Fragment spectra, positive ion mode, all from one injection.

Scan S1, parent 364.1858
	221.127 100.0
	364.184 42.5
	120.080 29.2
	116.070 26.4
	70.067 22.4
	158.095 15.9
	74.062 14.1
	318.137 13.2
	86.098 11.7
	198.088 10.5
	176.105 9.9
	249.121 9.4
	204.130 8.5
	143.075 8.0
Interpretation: Ion formula probably C18H26N3O5+. (p = 0.57). Elutes at 8.0 min.
Candidates for C18H25N3O5 [M+H]+, with the chance of each: Thr-Phe-Pro, CC(O)C(N)C(=O)NC(Cc1ccccc1)C(=O)N1CCCC1C(=O)O, p=18%; Phe-Thr-Pro, CC(O)C(NC(=O)C(N)Cc1ccccc1)C(=O)N1CCCC1C(=O)O, p=6%; not listed, p=76%
Peak formulas, by exact mass: 364.184 = C18H26N3O5+ precursor; 198.088 = C8H12N3O3+ (C10H14O2 lost); 120.080 = C8H10N+; 116.070 = C5H10NO2+; 86.098 = C5H12N+

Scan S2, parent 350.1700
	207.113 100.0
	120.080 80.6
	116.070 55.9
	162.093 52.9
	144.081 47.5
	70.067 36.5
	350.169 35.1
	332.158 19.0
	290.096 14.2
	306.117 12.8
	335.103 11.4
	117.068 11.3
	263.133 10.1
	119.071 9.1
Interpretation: Tentatively Ser-Phe-Pro, NC(CO)C(=O)NC(Cc1ccccc1)C(=O)N1CCCC1C(=O)O or a related isomer (C17H23N3O5, [M+H]+). Class: Carboxylic acids and derivatives. (p = 0.52). Elutes at 8.0 min.
Candidates for C17H23N3O5 [M+H]+, with the chance of each: Ser-Phe-Pro, NC(CO)C(=O)NC(Cc1ccccc1)C(=O)N1CCCC1C(=O)O, p=27%; not listed, p=73%
Peak formulas, by exact mass: 350.169 = C17H24N3O5+ precursor; 207.113 = C11H15N2O2+ (C6H9NO3 lost); 144.081 = C10H10N+; 120.080 = C8H10N+; 119.071 = C5H11O3+; 116.070 = C5H10NO2+

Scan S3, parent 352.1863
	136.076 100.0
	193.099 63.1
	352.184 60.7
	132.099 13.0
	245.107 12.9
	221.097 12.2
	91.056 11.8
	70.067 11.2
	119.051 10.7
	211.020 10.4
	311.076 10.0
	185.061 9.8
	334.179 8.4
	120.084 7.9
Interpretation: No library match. Formula candidates: C17H26N3O5+, score 0.49. Elutes at 8.0 min.

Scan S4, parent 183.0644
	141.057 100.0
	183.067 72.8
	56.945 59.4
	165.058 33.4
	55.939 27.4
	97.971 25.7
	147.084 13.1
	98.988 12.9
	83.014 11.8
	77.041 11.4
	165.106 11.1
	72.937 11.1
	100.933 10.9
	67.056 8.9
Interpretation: Ion formula probably C9H11O4+. Some main peaks are unassigned, so the spectrum may be mixed. Elutes at 8.0 min.

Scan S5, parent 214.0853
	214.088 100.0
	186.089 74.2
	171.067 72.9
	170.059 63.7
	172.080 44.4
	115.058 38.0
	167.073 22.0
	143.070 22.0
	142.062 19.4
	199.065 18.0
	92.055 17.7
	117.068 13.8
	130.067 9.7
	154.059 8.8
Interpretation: Likely formula C13H11NO2 ([M+H]+, ion C13H12NO2+). Elutes at 8.0 min.

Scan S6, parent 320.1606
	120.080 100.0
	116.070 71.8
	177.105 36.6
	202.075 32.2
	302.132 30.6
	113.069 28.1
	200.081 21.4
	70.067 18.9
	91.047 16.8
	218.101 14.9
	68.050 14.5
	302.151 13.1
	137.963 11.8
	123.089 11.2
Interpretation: Likely formula C16H21N3O4 ([M+H]+, ion C16H22N3O4+). (p = 0.78). Elutes at 8.0 min.
Candidates for C16H21N3O4 [M+H]+, with the chance of each: Gly-Phe-Pro, NCC(=O)NC(Cc1ccccc1)C(=O)N1CCCC1C(=O)O, p=30%; Phe-Gly-Pro, NC(Cc1ccccc1)C(=O)NCC(=O)N1CCCC1C(=O)O, p=30%; not listed, p=40%
Peak formulas, by exact mass: 302.151 = C16H20N3O3+ (H2O lost); 202.075 = C11H10N2O2+•; 200.081 = C11H10N3O+ (C5H12O3 lost); 120.080 = C8H10N+; 116.070 = C5H10NO2+; 68.050 = C4H6N+

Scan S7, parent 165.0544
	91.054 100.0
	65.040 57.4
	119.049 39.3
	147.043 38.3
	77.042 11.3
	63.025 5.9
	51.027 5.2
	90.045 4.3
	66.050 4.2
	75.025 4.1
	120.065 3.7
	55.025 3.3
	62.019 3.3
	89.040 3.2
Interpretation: Ion formula probably C9H9O3+. Another ion of the same compound would help confirm this. (p = 0.88). Elutes at 8.0 min.
Peak formulas, by exact mass: 119.049 = C8H7O+ (CH2O2 lost); 91.054 = C7H7+ (C2H2O3 lost)

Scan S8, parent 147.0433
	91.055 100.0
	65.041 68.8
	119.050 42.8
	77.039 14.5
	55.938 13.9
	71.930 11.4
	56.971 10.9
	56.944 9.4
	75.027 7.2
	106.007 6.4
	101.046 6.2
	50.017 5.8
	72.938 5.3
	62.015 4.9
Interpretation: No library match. No formula scored well. Losses from the precursor: CO to 119.050. Small ions: 91.055 C7H7+, 77.039 C6H5+. Elutes at 8.0 min.

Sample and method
Source given for the study: vinegar
MS platform: Agilent 5977B,  TripleTOF5600
Material: commercial vinegar
Study: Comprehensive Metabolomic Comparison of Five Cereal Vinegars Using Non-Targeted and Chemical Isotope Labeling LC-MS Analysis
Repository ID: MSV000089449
